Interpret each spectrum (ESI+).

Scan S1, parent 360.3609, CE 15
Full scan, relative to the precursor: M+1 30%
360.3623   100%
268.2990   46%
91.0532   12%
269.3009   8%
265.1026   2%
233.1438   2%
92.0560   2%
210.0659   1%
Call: Tentative formulas, best first: C25H46N+ (score 0.18, explains 37%). RT 8.3 min.

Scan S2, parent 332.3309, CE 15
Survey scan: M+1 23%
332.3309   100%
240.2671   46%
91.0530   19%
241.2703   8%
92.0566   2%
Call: Composition C23H42N+; not identified further. Likely class: Benzene and substituted derivatives. This scan alone may not settle the call. (p = 0.98). RT 8.4 min.
Peak formulas, by exact mass: 91.0530 = C7H7+ | 240.2671 = C16H34N+ loss of C7H8 | 332.3309 = C23H42N+ precursor

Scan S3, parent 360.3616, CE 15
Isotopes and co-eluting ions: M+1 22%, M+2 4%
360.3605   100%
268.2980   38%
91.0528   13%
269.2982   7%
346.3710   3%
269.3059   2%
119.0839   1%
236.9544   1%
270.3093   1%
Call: Tentative formulas, best first: C25H46N+ (score 0.71, explains 44%). If C25H46N+: assigned ions: 268.2980 C18H38N+, 91.0528 C7H7+. RT 8.3 min.

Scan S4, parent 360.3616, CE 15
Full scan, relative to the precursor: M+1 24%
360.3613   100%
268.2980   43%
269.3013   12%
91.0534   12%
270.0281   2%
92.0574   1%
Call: Tentative formulas, best first: C25H46N+ (score 0.56, explains 41%). If C25H46N+: assigned ions: 268.2980 C18H38N+, 91.0534 C7H7+. RT 8.2 min.

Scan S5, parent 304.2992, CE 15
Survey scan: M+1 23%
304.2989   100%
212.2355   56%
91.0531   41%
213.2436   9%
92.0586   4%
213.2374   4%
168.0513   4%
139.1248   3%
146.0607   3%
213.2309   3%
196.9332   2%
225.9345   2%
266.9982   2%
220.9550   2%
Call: [M]+ of C21H38N: Benzododecinium, CCCCCCCCCCCC[N+](C)(C)Cc1ccccc1, or an isomer much like it. Likely class: Benzene and substituted derivatives. This scan alone may not settle the call. (p = 0.91). RT 8.4 min.
Peak formulas, by exact mass: 91.0531 = C7H7+ | 212.2355 = C14H30N+ loss of C7H8 | 304.2989 = C21H38N+ precursor
Candidates for C21H38N [M]+, with the chance of each: Benzododecinium, CCCCCCCCCCCC[N+](C)(C)Cc1ccccc1 0.91 | not listed 0.09

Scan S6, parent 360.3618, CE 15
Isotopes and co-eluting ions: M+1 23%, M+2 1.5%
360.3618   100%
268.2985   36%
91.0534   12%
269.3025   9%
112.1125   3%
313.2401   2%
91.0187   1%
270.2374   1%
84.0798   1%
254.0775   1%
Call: [M]+ of C25H46N; probably Cetalkonium, CCCCCCCCCCCCCCCC[N+](C)(C)Cc1ccccc1 or a near isomer. This scan alone may not settle the call. (p = 0.77). RT 8.5 min.
Peak formulas, by exact mass: 91.0534 = C7H7+ | 112.1125 = C7H14N+ | 268.2985 = C18H38N+ loss of C7H8 | 360.3618 = C25H46N+ precursor
Candidates for C25H46N [M]+, with the chance of each: Cetalkonium, CCCCCCCCCCCCCCCC[N+](C)(C)Cc1ccccc1 0.77 | not listed 0.23

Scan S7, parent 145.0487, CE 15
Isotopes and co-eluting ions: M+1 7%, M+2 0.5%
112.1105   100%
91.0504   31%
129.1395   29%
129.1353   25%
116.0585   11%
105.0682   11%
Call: No confident match or formula. RT 8.3 min.

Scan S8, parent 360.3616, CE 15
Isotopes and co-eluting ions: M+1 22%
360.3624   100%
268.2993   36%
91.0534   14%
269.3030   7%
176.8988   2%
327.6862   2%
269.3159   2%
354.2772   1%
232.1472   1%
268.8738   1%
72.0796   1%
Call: Tentative formulas, best first: C25H46N+ (score 0.35, explains 36%). RT 8.2 min.

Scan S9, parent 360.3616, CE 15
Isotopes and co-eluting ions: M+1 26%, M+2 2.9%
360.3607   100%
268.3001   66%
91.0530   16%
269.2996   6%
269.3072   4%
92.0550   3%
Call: [M]+ of C25H46N; probably Cetalkonium, CCCCCCCCCCCCCCCC[N+](C)(C)Cc1ccccc1 or a near isomer. This scan alone may not settle the call. (p = 0.77). RT 8.5 min.
Peak formulas, by exact mass: 91.0530 = C7H7+ | 268.3001 = C18H38N+ loss of C7H8 | 360.3607 = C25H46N+ precursor
Candidates for C25H46N [M]+, with the chance of each: Cetalkonium, CCCCCCCCCCCCCCCC[N+](C)(C)Cc1ccccc1 0.77 | not listed 0.23

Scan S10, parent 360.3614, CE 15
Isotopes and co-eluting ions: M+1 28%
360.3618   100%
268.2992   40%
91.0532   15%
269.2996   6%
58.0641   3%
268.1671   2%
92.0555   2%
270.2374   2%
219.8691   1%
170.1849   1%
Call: Tentative formulas, best first: C25H46N+ (score 0.67, explains 44%). If C25H46N+: fragments: 268.2992 C18H38N+, 91.0532 C7H7+, 58.0641 C3H8N+. RT 8.2 min.

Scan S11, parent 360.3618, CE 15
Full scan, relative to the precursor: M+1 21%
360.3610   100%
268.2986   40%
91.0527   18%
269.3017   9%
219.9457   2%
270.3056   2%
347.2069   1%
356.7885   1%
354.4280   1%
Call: [M]+ of C25H46N; probably Cetalkonium, CCCCCCCCCCCCCCCC[N+](C)(C)Cc1ccccc1 or a near isomer. This scan alone may not settle the call. (p = 0.77). RT 8.0 min.
Peak formulas, by exact mass: 91.0527 = C7H7+ | 268.2986 = C18H38N+ loss of C7H8 | 360.3610 = C25H46N+ precursor
Candidates for C25H46N [M]+, with the chance of each: Cetalkonium, CCCCCCCCCCCCCCCC[N+](C)(C)Cc1ccccc1 0.77 | not listed 0.23

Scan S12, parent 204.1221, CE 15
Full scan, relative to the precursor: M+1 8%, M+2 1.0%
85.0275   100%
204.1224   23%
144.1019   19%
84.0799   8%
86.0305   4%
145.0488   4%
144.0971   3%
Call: Tentatively Acetylcarnitine, CC(=O)OC(CC(=O)O)C[N+](C)(C)C or a related isomer (C9H18NO4, [M]+). (p = 0.61). RT 8.1 min.
Peak formulas, by exact mass: 84.0799 = C5H10N+ | 85.0275 = C4H5O2+ | 144.1019 = C7H14NO2+ loss of C2H4O2 | 145.0488 = C6H9O4+ loss of C3H9N | 204.1224 = C9H18NO4+ precursor
Candidates for C9H18NO4 [M+H]+, with the chance of each: Acetylcarnitine, CC(=O)OC(CC(=O)O)C[N+](C)(C)C 0.30 | not listed 0.70

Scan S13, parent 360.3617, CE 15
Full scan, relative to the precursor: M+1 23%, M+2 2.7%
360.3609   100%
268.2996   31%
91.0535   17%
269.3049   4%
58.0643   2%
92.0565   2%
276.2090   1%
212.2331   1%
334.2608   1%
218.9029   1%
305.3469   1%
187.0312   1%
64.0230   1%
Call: [M]+ of C25H46N; probably Cetalkonium, CCCCCCCCCCCCCCCC[N+](C)(C)Cc1ccccc1 or a near isomer. This scan alone may not settle the call. (p = 0.77). RT 8.4 min.
Peak formulas, by exact mass: 58.0643 = C3H8N+ | 91.0535 = C7H7+ | 268.2996 = C18H38N+ loss of C7H8 | 360.3609 = C25H46N+ precursor
Candidates for C25H46N [M]+, with the chance of each: Cetalkonium, CCCCCCCCCCCCCCCC[N+](C)(C)Cc1ccccc1 0.77 | not listed 0.23

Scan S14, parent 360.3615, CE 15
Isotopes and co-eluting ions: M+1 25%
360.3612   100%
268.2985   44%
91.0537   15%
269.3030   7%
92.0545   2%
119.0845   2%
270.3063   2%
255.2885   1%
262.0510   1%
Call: [M]+ of C25H46N; probably Cetalkonium, CCCCCCCCCCCCCCCC[N+](C)(C)Cc1ccccc1 or a near isomer. This scan alone may not settle the call. (p = 0.77). RT 8.1 min.
Peak formulas, by exact mass: 91.0537 = C7H7+ | 119.0845 = C9H11+ | 268.2985 = C18H38N+ loss of C7H8 | 360.3612 = C25H46N+ precursor
Candidates for C25H46N [M]+, with the chance of each: Cetalkonium, CCCCCCCCCCCCCCCC[N+](C)(C)Cc1ccccc1 0.77 | not listed 0.23

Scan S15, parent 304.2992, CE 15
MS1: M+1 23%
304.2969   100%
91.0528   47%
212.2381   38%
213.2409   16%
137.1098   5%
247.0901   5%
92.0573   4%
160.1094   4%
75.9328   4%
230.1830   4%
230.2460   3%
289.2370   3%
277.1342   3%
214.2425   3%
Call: Tentatively Benzododecinium, CCCCCCCCCCCC[N+](C)(C)Cc1ccccc1 or a related isomer (C21H38N, [M]+). Likely class: Benzene and substituted derivatives. This scan alone may not settle the call. (p = 0.58). RT 8.4 min.
Peak formulas, by exact mass: 91.0528 = C7H7+ | 212.2381 = C14H30N+ loss of C7H8 | 304.2969 = C21H38N+ precursor
Candidates for C21H38N [M]+, with the chance of each: Benzododecinium, CCCCCCCCCCCC[N+](C)(C)Cc1ccccc1 0.58 | benzyl-butyl-methyl-nonylazanium, CCCCCCCCC[N+](C)(CCCC)Cc1ccccc1 0.04 | not listed 0.38

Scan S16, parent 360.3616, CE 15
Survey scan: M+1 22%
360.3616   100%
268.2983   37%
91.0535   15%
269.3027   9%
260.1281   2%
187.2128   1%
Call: Tentative formulas, best first: C25H46N+ (score 0.72, explains 44%). If C25H46N+: fragment formulas: 268.2983 C18H38N+, 91.0535 C7H7+. RT 8.2 min.

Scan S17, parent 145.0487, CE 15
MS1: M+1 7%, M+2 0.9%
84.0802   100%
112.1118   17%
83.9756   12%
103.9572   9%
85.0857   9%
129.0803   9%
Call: No annotation. RT 8.2 min.

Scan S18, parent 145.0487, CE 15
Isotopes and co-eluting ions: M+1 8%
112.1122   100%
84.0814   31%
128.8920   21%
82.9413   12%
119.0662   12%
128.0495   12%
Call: No confident match or formula. RT 8.3 min.

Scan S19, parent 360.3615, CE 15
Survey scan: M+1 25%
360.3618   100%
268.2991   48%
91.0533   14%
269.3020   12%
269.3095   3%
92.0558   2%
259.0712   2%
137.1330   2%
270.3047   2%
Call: [M]+ of C25H46N; probably Cetalkonium, CCCCCCCCCCCCCCCC[N+](C)(C)Cc1ccccc1 or a near isomer. This scan alone may not settle the call. (p = 0.77). RT 8.1 min.
Peak formulas, by exact mass: 91.0533 = C7H7+ | 268.2991 = C18H38N+ loss of C7H8 | 360.3618 = C25H46N+ precursor
Candidates for C25H46N [M]+, with the chance of each: Cetalkonium, CCCCCCCCCCCCCCCC[N+](C)(C)Cc1ccccc1 0.77 | not listed 0.23

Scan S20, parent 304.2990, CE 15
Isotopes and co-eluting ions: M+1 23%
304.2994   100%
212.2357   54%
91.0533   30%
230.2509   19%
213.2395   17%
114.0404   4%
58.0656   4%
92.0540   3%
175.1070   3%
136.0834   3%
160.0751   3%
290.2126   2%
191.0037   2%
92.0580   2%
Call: Tentatively Benzododecinium, CCCCCCCCCCCC[N+](C)(C)Cc1ccccc1 or a related isomer (C21H38N, [M]+). Likely class: Benzene and substituted derivatives. This scan alone may not settle the call. (p = 0.51). RT 8.0 min.
Peak formulas, by exact mass: 58.0656 = C3H8N+ | 91.0533 = C7H7+ | 212.2357 = C14H30N+ loss of C7H8 | 304.2994 = C21H38N+ precursor
Candidates for C21H38N [M]+, with the chance of each: Benzododecinium, CCCCCCCCCCCC[N+](C)(C)Cc1ccccc1 0.51 | not listed 0.49

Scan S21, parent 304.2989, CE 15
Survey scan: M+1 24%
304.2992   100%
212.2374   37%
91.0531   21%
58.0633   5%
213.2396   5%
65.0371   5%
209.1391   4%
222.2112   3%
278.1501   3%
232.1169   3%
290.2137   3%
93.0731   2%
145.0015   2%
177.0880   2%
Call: Tentatively Benzododecinium, CCCCCCCCCCCC[N+](C)(C)Cc1ccccc1 or a related isomer (C21H38N, [M]+). Likely class: Benzene and substituted derivatives. (p = 0.62). RT 8.4 min.
Peak formulas, by exact mass: 58.0633 = C3H8N+ | 65.0371 = C5H5+ | 91.0531 = C7H7+ | 212.2374 = C14H30N+ loss of C7H8 | 304.2992 = C21H38N+ precursor
Candidates for C21H38N [M]+, with the chance of each: Benzododecinium, CCCCCCCCCCCC[N+](C)(C)Cc1ccccc1 0.62 | benzyl-dimethyl-(2-methylundecyl)azanium, CCCCCCCCCC(C)C[N+](C)(C)Cc1ccccc1 0.04 | not listed 0.34

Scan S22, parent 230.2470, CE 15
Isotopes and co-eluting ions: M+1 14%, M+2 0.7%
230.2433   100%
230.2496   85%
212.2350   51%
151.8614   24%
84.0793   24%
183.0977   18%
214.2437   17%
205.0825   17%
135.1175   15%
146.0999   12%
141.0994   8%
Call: Best ion formula, uncertain: C14H32NO+. RT 8.0 min.

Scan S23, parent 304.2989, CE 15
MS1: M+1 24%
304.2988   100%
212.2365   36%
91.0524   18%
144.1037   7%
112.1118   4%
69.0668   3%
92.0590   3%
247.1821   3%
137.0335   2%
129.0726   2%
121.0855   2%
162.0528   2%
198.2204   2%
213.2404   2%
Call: [M]+ of C21H38N: Benzododecinium, CCCCCCCCCCCC[N+](C)(C)Cc1ccccc1, or an isomer much like it. Likely class: Benzene and substituted derivatives. This scan alone may not settle the call. (p = 0.91). RT 8.5 min.
Peak formulas, by exact mass: 91.0524 = C7H7+ | 112.1118 = C7H14N+ | 198.2204 = C13H28N+ | 212.2365 = C14H30N+ loss of C7H8 | 304.2988 = C21H38N+ precursor
Candidates for C21H38N [M]+, with the chance of each: Benzododecinium, CCCCCCCCCCCC[N+](C)(C)Cc1ccccc1 0.91 | not listed 0.09

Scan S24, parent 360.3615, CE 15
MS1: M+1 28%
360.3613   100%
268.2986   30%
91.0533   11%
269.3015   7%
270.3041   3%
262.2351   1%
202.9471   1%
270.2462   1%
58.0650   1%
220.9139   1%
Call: [M]+ of C25H46N; probably Cetalkonium, CCCCCCCCCCCCCCCC[N+](C)(C)Cc1ccccc1 or a near isomer. This scan alone may not settle the call. (p = 0.77). RT 8.4 min.
Peak formulas, by exact mass: 91.0533 = C7H7+ | 268.2986 = C18H38N+ loss of C7H8 | 360.3613 = C25H46N+ precursor
Candidates for C25H46N [M]+, with the chance of each: Cetalkonium, CCCCCCCCCCCCCCCC[N+](C)(C)Cc1ccccc1 0.77 | not listed 0.23

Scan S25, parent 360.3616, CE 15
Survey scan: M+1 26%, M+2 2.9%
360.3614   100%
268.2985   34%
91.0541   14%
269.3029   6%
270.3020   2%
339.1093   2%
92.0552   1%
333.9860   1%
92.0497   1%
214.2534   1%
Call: [M]+ of C25H46N; probably Cetalkonium, CCCCCCCCCCCCCCCC[N+](C)(C)Cc1ccccc1 or a near isomer. This scan alone may not settle the call. (p = 0.77). RT 8.4 min.
Peak formulas, by exact mass: 91.0541 = C7H7+ | 268.2985 = C18H38N+ loss of C7H8 | 360.3614 = C25H46N+ precursor
Candidates for C25H46N [M]+, with the chance of each: Cetalkonium, CCCCCCCCCCCCCCCC[N+](C)(C)Cc1ccccc1 0.77 | not listed 0.23

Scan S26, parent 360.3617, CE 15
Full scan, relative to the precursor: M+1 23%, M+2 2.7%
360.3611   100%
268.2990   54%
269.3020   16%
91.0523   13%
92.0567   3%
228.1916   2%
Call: Tentative formulas, best first: C25H46N+ (score 0.20, explains 38%). RT 8.4 min.

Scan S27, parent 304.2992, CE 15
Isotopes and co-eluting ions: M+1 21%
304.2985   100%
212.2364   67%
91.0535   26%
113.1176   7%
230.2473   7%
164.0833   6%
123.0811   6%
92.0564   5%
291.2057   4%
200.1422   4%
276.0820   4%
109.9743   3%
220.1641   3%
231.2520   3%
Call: Tentatively Benzododecinium, CCCCCCCCCCCC[N+](C)(C)Cc1ccccc1 or a related isomer (C21H38N, [M]+). Likely class: Benzene and substituted derivatives. (p = 0.62). RT 8.4 min.
Peak formulas, by exact mass: 91.0535 = C7H7+ | 212.2364 = C14H30N+ loss of C7H8 | 304.2985 = C21H38N+ precursor
Candidates for C21H38N [M]+, with the chance of each: Benzododecinium, CCCCCCCCCCCC[N+](C)(C)Cc1ccccc1 0.62 | benzyl-butyl-methyl-nonylazanium, CCCCCCCCC[N+](C)(CCCC)Cc1ccccc1 0.04 | not listed 0.34

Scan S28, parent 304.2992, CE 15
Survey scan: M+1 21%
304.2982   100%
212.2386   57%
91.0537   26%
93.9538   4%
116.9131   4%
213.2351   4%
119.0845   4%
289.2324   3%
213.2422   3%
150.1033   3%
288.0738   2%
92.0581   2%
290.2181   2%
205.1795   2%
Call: [M]+ of C21H38N: Benzododecinium, CCCCCCCCCCCC[N+](C)(C)Cc1ccccc1, or an isomer much like it. Likely class: Benzene and substituted derivatives. This scan alone may not settle the call. (p = 0.91). RT 8.4 min.
Peak formulas, by exact mass: 91.0537 = C7H7+ | 119.0845 = C9H11+ | 212.2386 = C14H30N+ loss of C7H8 | 304.2982 = C21H38N+ precursor
Candidates for C21H38N [M]+, with the chance of each: Benzododecinium, CCCCCCCCCCCC[N+](C)(C)Cc1ccccc1 0.91 | not listed 0.09

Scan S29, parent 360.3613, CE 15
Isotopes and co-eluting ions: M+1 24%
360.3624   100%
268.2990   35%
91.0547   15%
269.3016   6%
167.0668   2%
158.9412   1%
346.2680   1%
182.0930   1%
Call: Tentative formulas, best first: C25H46N+ (score 0.21, explains 35%). RT 8.3 min.

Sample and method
Instrument: Waters SYNAPT G2-S
